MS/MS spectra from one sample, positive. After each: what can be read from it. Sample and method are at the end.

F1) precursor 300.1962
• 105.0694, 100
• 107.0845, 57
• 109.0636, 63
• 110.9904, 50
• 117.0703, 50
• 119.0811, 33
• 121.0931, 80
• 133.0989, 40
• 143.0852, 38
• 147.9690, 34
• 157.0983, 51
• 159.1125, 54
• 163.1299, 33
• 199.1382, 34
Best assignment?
By mass alone: 143.0852 C11H11+, 117.0703 C9H9+, 105.0694 C8H9+. Retention time: 30.3 min.

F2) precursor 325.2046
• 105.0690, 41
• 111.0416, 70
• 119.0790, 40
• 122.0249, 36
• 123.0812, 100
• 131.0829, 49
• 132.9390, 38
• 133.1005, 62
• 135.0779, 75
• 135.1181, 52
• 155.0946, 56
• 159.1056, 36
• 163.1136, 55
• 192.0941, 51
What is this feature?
By mass alone: 133.1005 C10H13+. Retention time: 30.4 min.

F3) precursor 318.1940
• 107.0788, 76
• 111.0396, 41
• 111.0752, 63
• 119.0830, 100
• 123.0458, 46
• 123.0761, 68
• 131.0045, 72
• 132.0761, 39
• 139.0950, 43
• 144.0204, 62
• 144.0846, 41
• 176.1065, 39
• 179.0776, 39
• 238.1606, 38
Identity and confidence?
Not annotated. Retention time: 30.5 min.

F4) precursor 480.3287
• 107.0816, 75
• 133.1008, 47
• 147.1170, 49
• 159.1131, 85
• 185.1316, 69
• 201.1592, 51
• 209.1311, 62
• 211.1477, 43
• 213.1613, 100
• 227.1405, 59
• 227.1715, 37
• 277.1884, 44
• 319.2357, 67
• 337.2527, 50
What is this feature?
By mass alone: 159.1131 C7H15N2O2+, 147.1170 C11H15+, 133.1008 C10H13+, 107.0816 C3H11N2O2+. Retention time: 30.6 min.

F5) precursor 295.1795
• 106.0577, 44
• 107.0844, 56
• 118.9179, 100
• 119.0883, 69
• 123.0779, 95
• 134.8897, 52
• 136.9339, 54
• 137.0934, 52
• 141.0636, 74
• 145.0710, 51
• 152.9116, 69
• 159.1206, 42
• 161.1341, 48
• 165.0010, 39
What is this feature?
Unknown. Retention time: 30.8 min.

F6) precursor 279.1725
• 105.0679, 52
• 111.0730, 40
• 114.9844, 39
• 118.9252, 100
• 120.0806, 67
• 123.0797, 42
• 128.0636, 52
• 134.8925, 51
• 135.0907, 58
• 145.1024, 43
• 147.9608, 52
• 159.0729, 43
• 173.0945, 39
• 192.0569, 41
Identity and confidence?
No confident match or formula. Retention time: 30.8 min.

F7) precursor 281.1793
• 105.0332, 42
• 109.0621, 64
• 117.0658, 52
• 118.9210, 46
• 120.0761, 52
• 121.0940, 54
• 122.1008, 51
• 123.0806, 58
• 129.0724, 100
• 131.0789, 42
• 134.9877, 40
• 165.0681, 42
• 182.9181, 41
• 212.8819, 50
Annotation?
No confident match or formula. Retention time: 31.1 min.

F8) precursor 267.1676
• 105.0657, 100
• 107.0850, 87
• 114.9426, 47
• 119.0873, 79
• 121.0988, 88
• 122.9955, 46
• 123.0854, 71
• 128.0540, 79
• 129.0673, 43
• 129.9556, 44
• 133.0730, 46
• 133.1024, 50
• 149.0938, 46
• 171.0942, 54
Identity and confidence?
By mass alone: 105.0657 C3H9N2O2+. Retention time: 31.1 min.

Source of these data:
MS platform: 6530 QTOF/MS
This injection: run type: blank
Dataset: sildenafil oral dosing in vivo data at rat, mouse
